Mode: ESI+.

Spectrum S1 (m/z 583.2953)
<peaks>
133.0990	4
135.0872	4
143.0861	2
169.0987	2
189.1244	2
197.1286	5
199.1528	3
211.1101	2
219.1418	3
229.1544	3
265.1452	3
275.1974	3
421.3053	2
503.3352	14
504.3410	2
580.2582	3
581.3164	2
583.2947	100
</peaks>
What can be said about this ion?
Neutral losses: SO3 to 503.3352. Eluted at 163 s.

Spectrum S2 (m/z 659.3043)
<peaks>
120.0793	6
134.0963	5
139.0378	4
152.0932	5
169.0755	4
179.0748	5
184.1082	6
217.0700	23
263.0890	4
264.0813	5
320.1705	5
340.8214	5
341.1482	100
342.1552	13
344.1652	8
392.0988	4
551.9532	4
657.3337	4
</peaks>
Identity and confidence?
Ion C34H44N4NaO8+, likely [2M+Na]+ of C17H22N2O4; structure open. This ion alone may not settle the call. Confidence 0.89. Eluted at 166 s.
Peak formulas, by exact mass: m/z 120.0793 C8H10N+ | m/z 134.0963 C9H12N+ | m/z 139.0378 C7H7O3+ | m/z 169.0755 C11H9N2+

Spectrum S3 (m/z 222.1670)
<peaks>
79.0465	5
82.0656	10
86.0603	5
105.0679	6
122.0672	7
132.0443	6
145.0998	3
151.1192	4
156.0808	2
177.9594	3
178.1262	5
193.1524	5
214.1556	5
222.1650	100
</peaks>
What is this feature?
Not annotated. Eluted at 172 s.

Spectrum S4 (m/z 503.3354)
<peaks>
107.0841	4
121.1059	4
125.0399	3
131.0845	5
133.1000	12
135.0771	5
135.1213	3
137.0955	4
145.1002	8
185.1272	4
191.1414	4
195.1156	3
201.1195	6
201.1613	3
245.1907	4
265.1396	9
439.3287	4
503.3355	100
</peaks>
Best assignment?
Best ion formula, uncertain: C30H47O6+. Eluted at 175 s.

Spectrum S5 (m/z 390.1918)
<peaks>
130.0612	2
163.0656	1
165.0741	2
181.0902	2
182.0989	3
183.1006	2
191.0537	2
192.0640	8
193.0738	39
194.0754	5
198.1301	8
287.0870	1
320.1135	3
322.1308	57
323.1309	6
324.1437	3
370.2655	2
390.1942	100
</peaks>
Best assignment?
Ranked ion formulas (unconfirmed): C18H32NO6S+ (score 0.17, explains 85%). Eluted at 179 s.

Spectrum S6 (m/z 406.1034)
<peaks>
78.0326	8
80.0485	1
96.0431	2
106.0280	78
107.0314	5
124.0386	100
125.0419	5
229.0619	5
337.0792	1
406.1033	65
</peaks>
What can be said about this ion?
Ranked ion formulas (unconfirmed): C16H19F3N3O4S+ (score 0.77, explains 100%); C21H16N3O6+ (score 0.21, explains 100%). The first would be C16H18F3N3O4S as [M+H]+. If C16H19F3N3O4S+: main product ions: 124.0386 C6H6NO2+, 106.0280 C6H4NO+, 78.0326 C5H4N+. Eluted at 189 s.

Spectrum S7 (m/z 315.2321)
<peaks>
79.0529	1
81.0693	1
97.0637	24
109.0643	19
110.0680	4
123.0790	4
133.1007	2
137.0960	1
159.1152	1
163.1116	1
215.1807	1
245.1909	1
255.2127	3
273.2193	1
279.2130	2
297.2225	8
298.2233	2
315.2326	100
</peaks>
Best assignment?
[M+H]+ of C21H30O2, probably progesterone, CC(=O)C1CCC2C3CCC4=CC(=O)CCC4(C)C3CCC12C. Class: Steroids and steroid derivatives. Confidence 0.82. Eluted at 263 s.
Candidates for C21H30O2 [M+H]+, with the chance of each: progesterone, CC(=O)C1CCC2C3CCC4=CC(=O)CCC4(C)C3CCC12C: 82% | not listed: 18%
Peak formulas, by exact mass: m/z 79.0529 C6H7+ | m/z 81.0693 C6H9+ | m/z 97.0637 C6H9O+ | m/z 109.0643 C7H9O+ | m/z 123.0790 C8H11O+ loss of C13H20O | m/z 133.1007 C10H13+ loss of C11H18O2 | m/z 137.0960 C9H13O+ loss of C12H18O | m/z 163.1116 C11H15O+ loss of C10H16O | m/z 273.2193 C19H29O+ loss of C2H2O | m/z 315.2326 C21H31O2+ precursor

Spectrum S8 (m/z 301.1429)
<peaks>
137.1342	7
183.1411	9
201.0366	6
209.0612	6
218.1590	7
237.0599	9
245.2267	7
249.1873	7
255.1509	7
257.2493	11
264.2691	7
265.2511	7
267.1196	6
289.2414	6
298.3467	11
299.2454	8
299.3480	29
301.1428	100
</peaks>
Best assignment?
No annotation. Eluted at 312 s.

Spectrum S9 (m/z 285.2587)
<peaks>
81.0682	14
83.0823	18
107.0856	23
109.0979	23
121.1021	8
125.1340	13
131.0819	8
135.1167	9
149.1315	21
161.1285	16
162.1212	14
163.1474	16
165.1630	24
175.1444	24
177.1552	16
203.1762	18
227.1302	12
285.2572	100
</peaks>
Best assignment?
Small ions: 165.1630 C12H21+, 163.1474 C12H19+, 135.1167 C10H15+, 107.0856 C8H11+. Eluted at 416 s.

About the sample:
Sample origin: Homo sapiens
Mass spectrometer: maXis
Run details: extract: methanol-water (1:1); material: feces; method: reverse phase C18, ESI positive, maXis II; clinical group: healthy
Study: twin study
Keywords: fecal, NAFLD, twins
Accession: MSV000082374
